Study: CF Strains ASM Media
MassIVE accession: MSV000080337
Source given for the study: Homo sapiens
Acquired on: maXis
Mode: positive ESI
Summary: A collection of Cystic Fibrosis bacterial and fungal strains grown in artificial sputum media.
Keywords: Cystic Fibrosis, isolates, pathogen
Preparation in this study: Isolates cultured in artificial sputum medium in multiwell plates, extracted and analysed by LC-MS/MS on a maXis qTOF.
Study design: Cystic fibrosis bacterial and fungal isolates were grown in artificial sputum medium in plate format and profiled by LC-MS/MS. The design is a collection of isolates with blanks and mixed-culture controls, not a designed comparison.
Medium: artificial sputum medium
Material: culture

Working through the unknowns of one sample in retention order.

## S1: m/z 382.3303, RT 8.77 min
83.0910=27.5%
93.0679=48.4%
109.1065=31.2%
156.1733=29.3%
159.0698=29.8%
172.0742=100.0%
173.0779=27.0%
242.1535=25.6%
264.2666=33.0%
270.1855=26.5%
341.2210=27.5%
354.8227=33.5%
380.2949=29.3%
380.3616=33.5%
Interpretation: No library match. No formula scored well.

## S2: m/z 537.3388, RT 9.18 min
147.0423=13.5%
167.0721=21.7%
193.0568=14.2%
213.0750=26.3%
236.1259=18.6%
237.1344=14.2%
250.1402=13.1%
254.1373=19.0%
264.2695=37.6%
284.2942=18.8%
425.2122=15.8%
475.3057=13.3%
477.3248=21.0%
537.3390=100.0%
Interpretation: Ion formula probably C28H50NaO8+. The call may need more than this one scan.

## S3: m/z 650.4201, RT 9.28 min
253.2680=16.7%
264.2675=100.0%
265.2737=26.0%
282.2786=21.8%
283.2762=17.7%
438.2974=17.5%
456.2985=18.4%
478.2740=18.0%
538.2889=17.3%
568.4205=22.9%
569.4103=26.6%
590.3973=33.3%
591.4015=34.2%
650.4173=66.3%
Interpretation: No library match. No formula scored well. Neutral losses: C2H4O2 to 590.3973.

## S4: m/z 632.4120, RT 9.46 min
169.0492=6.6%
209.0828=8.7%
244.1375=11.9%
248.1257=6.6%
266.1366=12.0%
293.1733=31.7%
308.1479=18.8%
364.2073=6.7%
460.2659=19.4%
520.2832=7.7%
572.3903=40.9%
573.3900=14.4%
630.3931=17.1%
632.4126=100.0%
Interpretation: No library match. No formula scored well. Neutral losses: C2H4O2 to 572.3903.

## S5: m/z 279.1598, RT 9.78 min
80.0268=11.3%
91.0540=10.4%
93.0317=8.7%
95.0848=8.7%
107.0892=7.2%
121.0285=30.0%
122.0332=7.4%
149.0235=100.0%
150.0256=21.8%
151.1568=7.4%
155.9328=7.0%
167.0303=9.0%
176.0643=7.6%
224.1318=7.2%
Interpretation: Likely formula C16H22O4 ([M+H]+, ion C16H23O4+). Likely class: Benzene and substituted derivatives. Estimated probability 0.84.
Peak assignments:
  149.0235 C8H5O3+
  121.0285 C7H5O2+
  95.0848 C7H11+
  91.0540 C7H7+

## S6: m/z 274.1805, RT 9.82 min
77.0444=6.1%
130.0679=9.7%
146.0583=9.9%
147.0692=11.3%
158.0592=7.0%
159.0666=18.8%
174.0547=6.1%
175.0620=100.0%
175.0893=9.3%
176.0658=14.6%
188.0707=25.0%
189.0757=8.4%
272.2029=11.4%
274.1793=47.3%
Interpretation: Likely formula C17H23NO2 ([M+H]+, ion C17H24NO2+). A better scan would help confirm this. Estimated probability 0.85.
Peak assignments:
  274.1793 precursor
  188.0707 C11H10NO2+
  174.0547 C10H8NO2+
  158.0592 C10H8NO+
Chance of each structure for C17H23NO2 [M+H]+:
  3-hydroxy-2-octyl-1H-quinolin-4-one, CCCCCCCCc1nc2ccccc2c(O)c1O (in silico) (10%)
  1-hydroxy-2-octylquinolin-4-one, CCCCCCCCc1cc(=O)c2ccccc2n1O (8%)
  other (82%)

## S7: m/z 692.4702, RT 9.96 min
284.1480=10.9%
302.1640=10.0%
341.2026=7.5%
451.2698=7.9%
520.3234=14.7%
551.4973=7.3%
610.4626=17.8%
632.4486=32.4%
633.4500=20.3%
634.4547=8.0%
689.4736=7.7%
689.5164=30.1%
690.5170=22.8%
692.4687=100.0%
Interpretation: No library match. No formula scored well. Neutral losses: C2H4O2 to 632.4486.

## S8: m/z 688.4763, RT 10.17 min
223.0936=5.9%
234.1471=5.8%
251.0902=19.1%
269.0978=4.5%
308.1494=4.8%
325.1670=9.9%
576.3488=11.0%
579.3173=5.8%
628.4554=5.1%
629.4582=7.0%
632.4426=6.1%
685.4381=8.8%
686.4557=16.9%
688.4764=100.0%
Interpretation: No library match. No formula scored well. Neutral losses: C2H4O2 to 628.4554.

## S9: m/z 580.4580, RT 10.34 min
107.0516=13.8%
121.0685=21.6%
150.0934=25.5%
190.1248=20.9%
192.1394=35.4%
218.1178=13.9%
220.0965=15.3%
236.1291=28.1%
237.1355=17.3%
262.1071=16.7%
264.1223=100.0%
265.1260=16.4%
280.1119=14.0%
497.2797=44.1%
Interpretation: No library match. No formula scored well.

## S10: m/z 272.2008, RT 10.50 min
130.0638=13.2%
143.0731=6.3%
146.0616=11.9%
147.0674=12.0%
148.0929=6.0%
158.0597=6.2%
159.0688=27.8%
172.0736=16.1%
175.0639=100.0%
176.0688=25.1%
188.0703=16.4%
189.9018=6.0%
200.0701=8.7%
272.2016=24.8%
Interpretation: Ion formula probably C18H26NO+. Some main peaks are unassigned, so the spectrum may be mixed.

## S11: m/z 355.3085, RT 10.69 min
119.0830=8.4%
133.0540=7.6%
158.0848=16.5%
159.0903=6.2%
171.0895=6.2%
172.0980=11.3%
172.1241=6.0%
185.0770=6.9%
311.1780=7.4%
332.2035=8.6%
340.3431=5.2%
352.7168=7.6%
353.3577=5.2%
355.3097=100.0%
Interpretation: Ion formula probably C24H39N2+. A better scan would help confirm this.

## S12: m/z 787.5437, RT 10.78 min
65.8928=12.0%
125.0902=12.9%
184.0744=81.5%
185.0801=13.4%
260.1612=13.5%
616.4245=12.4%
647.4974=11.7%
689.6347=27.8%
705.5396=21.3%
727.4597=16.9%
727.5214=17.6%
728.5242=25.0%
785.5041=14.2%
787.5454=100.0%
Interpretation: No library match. No formula scored well. Neutral losses: C2H4O2 to 727.5214.

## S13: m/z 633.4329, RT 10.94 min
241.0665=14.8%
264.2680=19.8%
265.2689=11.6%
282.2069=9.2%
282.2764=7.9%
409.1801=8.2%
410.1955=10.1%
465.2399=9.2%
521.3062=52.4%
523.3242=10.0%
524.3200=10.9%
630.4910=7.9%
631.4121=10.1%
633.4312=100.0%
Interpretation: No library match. No formula scored well.

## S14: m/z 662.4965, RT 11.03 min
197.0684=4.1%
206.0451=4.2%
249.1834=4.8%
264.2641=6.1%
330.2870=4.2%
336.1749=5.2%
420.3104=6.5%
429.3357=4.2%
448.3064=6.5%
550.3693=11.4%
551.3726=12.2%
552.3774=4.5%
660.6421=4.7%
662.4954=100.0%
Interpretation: Ion formula probably C37H69NNaO7+. Another ion of the same compound would help confirm this. Estimated probability 0.70.
Peak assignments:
  662.4954 precursor
  550.3693 C29H53NNaO7+
  448.3064 C24H43NNaO5+
  429.3357 C26H46NaO3+
  264.2641 C16H35NNa+
  206.0451 C10H8NO4+

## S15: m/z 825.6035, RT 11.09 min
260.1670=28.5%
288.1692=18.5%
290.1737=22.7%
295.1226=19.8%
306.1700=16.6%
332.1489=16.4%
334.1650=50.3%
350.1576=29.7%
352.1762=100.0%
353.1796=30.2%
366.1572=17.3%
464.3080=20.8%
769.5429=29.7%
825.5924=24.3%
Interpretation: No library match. No formula scored well. Neutral losses: C4H8 to 769.5429.

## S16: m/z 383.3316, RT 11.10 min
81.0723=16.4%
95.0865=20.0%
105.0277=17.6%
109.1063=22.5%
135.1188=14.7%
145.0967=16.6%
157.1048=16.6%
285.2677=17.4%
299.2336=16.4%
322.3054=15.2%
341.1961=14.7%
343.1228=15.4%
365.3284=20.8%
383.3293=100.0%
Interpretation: Ion formula probably C27H43O+. A better scan would help confirm this. Some main peaks are unassigned, so the spectrum may be mixed.

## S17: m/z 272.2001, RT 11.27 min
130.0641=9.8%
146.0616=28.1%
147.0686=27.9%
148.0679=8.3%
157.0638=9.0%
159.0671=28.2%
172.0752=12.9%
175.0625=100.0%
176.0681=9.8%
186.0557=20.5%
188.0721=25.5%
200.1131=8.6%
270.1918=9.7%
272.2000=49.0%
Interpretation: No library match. No formula scored well.

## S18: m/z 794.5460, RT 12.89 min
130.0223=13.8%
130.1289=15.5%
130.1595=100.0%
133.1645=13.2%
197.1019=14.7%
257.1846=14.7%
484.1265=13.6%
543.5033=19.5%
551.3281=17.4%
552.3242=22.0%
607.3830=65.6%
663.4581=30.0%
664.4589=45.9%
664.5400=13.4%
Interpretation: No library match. No formula scored well. Small ions: 130.1595 C8H20N+.

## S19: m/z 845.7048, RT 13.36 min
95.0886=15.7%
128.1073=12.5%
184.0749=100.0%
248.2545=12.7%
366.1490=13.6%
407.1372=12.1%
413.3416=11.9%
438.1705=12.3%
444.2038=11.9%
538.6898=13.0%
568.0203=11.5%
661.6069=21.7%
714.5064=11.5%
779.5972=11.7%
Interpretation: Ion formula probably C48H98N2O7P+. A better scan would help confirm this.
